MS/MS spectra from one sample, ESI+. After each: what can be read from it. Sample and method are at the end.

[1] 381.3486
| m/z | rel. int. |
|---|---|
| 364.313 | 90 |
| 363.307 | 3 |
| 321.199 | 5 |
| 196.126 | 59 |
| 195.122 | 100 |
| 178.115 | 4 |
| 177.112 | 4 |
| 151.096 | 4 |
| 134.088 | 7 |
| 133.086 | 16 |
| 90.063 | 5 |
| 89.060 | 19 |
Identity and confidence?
By mass alone: 133.086 C6H13O3+, 89.060 C4H9O2+. Formula: undetermined. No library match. Retention time: 106 s.

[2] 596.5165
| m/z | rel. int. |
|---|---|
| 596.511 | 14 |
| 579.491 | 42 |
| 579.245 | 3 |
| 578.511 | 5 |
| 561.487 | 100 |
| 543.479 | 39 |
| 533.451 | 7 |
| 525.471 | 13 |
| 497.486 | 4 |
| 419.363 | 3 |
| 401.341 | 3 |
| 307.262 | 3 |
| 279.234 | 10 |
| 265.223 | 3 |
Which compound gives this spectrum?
Ion formula probably C36H68NO5+. What was isolated is the M+2 isotope of that ion. Retention time: 207 s.

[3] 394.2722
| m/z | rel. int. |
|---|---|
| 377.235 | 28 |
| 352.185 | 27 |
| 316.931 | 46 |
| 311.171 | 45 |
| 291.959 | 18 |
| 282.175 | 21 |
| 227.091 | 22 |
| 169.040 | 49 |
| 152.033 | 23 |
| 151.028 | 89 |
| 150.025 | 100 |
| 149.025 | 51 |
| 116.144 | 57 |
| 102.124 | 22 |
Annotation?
By mass alone: 116.144 C7H18N+. Formula: undetermined. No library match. Retention time: 680 s.

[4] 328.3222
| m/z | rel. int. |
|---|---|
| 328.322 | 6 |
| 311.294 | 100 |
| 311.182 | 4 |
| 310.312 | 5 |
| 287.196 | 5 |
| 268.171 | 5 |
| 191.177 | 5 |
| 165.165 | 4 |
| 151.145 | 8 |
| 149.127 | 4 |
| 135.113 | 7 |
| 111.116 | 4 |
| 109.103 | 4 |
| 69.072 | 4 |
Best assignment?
Formula candidates: C20H42NO2+ (26% of fragment height). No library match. Retention time: 109 s.

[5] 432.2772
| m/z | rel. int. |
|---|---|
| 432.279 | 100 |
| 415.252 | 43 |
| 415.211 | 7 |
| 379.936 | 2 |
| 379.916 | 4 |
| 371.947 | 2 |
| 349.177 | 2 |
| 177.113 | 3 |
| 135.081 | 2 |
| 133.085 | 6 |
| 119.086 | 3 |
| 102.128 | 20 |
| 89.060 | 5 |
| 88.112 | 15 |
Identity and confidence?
Precursor loses NH3 to 415.252. Formula candidates: C22H42NO5S+ (62% of fragment height). If C22H42NO5S+: fragments: 415.252 C22H39O5S+, 119.086 C9H11+. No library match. Retention time: 883 s.

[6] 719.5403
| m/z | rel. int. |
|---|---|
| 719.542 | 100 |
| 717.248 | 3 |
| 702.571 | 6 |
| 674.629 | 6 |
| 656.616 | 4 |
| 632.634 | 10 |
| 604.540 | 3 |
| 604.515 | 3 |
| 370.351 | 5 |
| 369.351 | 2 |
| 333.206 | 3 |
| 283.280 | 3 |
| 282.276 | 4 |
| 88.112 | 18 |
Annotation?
By mass alone: 88.112 C5H14N+. Formula: undetermined. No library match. Retention time: 512 s.

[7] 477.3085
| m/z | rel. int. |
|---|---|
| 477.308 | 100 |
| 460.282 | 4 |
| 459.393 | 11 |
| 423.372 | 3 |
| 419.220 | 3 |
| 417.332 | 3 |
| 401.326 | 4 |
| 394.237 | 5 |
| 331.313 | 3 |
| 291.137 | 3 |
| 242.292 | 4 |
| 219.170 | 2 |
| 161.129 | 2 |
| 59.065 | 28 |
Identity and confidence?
Precursor loses NH3 to 460.282. Formula: undetermined. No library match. Retention time: 168 s.

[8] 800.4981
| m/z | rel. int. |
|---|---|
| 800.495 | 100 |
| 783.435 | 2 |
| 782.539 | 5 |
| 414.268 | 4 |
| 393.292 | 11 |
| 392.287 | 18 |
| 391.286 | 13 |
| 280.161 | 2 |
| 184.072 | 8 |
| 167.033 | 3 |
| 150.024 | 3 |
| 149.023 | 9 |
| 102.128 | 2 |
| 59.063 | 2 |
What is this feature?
By mass alone: 102.128 C6H16N+. Formula: undetermined. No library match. Retention time: 248 s.

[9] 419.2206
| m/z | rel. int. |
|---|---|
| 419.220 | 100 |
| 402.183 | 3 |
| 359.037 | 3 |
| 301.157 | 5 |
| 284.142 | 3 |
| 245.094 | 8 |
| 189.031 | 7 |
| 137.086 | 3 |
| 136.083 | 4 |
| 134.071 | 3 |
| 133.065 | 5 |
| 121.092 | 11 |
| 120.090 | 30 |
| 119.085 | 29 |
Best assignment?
By mass alone: 134.071 C7H8N3+, 119.085 C9H11+. Formula: undetermined. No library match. Retention time: 45 s.

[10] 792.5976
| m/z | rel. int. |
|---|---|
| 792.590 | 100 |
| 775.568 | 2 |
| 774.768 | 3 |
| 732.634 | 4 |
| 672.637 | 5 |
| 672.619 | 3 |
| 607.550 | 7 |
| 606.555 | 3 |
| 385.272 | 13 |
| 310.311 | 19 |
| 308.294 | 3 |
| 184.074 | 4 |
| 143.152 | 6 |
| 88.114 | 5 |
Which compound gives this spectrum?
Formula: undetermined. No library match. Retention time: 531 s.

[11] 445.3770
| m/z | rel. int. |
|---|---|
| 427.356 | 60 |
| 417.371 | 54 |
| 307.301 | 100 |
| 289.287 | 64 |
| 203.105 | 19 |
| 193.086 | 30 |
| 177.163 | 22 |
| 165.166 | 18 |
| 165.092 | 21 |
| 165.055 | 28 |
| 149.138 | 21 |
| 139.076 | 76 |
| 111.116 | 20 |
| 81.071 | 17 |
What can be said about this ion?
By mass alone: 139.076 C8H11O2+, 111.116 C8H15+, 81.071 C6H9+. Formula candidates: C28H49N2O2+ (59% of fragment height). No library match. Retention time: 414 s.

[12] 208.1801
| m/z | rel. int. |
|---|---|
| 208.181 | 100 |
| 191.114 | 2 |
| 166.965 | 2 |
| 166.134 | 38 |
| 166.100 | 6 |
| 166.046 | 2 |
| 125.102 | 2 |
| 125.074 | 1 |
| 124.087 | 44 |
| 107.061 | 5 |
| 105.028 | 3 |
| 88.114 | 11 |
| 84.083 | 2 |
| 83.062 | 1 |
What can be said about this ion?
Ion formula probably C12H22N3+. Another ion of the same compound would help confirm this. Confidence 0.79. Retention time: 832 s.
Fragment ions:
107.061: C6H7N2+
124.087: C6H10N3+ (loss of C6H12)
166.134: C9H16N3+ (loss of C3H6)
208.181: C12H22N3+ (precursor)

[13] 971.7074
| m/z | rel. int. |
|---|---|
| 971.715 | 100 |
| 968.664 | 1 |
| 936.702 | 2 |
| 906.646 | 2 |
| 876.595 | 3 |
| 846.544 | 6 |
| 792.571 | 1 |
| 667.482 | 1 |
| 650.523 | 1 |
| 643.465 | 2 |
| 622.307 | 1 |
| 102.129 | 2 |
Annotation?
Ion formula C63H96NaO6+; adduct and structure open. Another ion of the same compound would help confirm this. Retention time: 582 s.

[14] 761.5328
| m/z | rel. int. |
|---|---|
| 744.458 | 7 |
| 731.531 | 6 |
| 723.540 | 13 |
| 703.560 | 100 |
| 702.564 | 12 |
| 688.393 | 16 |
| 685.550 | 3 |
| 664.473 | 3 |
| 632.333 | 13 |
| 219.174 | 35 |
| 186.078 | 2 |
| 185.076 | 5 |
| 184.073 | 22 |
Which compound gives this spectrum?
Ion formula probably C46H74NaO7+. Another ion of the same compound would help confirm this. Much of the strong signal is not assigned to this ion. Retention time: 314 s.

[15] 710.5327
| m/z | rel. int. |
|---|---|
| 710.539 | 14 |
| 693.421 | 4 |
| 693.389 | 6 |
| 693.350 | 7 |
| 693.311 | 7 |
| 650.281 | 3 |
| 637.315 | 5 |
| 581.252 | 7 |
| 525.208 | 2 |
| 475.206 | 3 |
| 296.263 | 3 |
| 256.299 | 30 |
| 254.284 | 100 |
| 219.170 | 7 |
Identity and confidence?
Formula candidates: C44H72NO6+ (39% of fragment height). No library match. Retention time: 59 s.

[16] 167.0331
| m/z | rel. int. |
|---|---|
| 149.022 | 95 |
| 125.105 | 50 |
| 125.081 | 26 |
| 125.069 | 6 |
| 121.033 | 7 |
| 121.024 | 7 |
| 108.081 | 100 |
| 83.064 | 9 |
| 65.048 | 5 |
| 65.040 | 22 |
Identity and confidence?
Ion formula probably C8H7O4+. Retention time: 226 s.

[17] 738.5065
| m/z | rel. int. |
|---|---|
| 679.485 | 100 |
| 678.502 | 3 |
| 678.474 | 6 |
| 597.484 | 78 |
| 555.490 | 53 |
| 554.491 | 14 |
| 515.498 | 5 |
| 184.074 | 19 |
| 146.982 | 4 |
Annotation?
Ion formula probably C41H73NO8P+. Retention time: 334 s.

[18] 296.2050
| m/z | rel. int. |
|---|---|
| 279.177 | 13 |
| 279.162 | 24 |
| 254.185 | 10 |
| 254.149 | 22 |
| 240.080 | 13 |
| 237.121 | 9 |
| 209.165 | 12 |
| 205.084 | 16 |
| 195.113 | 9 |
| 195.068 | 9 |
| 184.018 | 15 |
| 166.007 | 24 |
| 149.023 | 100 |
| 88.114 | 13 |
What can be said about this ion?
Formula: undetermined. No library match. Retention time: 1004 s.

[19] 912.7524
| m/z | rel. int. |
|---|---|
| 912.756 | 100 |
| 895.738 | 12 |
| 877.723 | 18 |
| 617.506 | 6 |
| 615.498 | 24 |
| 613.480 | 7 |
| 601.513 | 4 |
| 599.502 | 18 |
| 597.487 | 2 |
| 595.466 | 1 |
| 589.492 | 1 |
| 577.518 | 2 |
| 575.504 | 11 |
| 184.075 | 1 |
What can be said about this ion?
Ion formula probably C57H100NO7+. Retention time: 546 s.

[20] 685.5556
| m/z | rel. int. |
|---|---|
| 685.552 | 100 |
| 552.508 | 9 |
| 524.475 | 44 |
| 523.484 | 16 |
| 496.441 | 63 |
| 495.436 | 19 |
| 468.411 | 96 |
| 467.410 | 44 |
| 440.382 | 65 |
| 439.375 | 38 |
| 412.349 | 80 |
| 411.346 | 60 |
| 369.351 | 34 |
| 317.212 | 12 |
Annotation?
Ion formula probably C45H74NaO3+. Another ion of the same compound would help confirm this. Retention time: 545 s.

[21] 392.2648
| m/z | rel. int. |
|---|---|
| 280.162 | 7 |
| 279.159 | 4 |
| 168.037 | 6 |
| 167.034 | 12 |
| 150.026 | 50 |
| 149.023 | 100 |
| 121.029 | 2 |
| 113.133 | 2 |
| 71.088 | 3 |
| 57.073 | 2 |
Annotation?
Ion formula probably C19H38NO7+. The call may need more than this one scan. Confidence 0.64. Retention time: 776 s.
Fragment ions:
149.023: C8H5O3+
167.034: C8H7O4+

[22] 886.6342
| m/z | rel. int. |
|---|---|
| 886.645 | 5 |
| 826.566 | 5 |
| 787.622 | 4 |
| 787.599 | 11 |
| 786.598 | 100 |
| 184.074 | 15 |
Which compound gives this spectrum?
Ion formula probably C52H89NO8P+. Likely class: Glycerophospholipids. Confidence 0.68. Retention time: 406 s.
Fragment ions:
184.074: C5H15NO4P+

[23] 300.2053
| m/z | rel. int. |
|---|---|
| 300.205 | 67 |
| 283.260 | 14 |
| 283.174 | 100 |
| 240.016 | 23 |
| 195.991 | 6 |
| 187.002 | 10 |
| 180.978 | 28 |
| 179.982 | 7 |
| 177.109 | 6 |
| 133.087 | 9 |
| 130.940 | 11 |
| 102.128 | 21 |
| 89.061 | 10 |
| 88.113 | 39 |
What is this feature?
By mass alone: 102.128 C6H16N+. Formula: undetermined. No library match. Retention time: 788 s.

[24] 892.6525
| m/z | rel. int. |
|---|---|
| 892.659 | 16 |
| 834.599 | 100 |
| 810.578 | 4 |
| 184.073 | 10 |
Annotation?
Ion formula probably C48H92NO13+. What was isolated is the M+2 isotope of that ion. Confidence 0.59. Retention time: 403 s.

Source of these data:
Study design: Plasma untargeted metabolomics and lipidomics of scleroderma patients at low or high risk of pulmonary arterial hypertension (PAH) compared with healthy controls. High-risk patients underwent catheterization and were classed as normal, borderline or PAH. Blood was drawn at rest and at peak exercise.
Sample: run type: pooled QC; method: reversed-phase LC-MS, positive mode, QTOF
Study: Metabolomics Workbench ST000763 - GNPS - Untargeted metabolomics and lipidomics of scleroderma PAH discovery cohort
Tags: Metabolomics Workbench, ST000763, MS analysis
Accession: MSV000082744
